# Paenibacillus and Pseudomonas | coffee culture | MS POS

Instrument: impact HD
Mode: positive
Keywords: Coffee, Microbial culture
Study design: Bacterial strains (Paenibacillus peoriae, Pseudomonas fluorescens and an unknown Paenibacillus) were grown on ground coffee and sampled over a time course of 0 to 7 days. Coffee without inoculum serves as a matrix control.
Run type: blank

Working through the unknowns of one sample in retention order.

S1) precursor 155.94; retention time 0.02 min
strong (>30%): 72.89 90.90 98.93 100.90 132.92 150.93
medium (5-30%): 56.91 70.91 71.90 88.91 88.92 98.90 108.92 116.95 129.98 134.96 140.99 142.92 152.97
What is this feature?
Likely inorganic or metal-containing ion. A better scan would help confirm this.

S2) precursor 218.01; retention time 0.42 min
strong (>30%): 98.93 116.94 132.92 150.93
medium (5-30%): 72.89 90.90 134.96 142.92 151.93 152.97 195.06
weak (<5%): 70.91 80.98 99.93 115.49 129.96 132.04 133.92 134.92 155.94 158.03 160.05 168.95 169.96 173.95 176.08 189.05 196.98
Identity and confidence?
Likely inorganic or metal-containing ion. A better scan would help confirm this.

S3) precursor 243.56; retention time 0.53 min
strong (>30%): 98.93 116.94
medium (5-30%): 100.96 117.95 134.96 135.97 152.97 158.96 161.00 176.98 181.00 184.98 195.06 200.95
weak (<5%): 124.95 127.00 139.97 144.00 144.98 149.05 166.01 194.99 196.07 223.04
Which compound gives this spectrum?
Likely inorganic or metal-containing ion. A better scan would help confirm this.

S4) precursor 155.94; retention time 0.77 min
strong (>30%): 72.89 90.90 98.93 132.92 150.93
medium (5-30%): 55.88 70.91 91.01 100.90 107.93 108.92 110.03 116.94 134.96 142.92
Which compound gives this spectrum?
Likely inorganic or metal-containing ion. A better scan would help confirm this.

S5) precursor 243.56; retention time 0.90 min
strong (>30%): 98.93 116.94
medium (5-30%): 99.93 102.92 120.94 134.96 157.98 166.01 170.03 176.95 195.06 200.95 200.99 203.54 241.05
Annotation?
Likely inorganic or metal-containing ion. A better scan would help confirm this.

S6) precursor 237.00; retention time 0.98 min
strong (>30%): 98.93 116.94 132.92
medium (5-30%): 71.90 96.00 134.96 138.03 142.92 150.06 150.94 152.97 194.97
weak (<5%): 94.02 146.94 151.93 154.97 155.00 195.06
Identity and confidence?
Likely inorganic or metal-containing ion. A better scan would help confirm this.

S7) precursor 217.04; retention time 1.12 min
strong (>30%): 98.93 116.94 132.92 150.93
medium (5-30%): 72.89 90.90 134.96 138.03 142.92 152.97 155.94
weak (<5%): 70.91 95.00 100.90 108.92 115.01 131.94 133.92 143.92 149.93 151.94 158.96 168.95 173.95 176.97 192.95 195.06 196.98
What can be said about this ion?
Likely inorganic or metal-containing ion. A better scan would help confirm this.

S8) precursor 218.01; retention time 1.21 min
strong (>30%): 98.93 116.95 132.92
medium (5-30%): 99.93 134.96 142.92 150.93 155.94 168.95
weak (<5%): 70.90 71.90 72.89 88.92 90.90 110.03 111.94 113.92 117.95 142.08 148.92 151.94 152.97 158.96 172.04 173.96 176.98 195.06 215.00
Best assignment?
Likely inorganic or metal-containing ion. A better scan would help confirm this.

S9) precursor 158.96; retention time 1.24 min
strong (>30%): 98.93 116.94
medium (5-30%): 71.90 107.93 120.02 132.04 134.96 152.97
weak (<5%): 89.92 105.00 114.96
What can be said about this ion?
Likely inorganic or metal-containing ion. A better scan would help confirm this.

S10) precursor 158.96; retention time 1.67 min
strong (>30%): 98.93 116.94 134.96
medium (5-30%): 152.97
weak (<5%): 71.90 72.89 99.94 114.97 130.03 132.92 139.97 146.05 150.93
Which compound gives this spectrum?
Likely inorganic or metal-containing ion. A better scan would help confirm this.

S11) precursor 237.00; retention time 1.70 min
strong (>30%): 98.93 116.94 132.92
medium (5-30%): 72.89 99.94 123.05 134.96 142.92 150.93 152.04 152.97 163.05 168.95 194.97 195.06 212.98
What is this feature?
Likely inorganic or metal-containing ion. A better scan would help confirm this.

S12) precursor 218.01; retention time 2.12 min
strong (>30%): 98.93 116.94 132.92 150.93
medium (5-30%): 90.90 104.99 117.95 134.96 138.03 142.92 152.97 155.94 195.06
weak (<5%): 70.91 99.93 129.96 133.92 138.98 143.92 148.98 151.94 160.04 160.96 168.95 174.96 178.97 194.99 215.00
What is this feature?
Likely inorganic or metal-containing ion. A better scan would help confirm this.

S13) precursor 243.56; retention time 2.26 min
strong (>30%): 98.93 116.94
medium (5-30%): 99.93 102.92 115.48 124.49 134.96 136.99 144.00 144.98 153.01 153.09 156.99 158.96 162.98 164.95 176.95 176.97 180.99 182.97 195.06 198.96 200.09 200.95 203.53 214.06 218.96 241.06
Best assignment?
Likely inorganic or metal-containing ion. A better scan would help confirm this.

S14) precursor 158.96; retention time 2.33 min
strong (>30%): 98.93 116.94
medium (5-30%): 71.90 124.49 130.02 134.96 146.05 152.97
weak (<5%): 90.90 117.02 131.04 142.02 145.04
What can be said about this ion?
Likely inorganic or metal-containing ion. A better scan would help confirm this.

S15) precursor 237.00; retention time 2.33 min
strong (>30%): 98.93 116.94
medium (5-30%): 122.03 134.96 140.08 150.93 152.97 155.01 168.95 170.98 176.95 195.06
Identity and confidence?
Likely inorganic or metal-containing ion. A better scan would help confirm this.
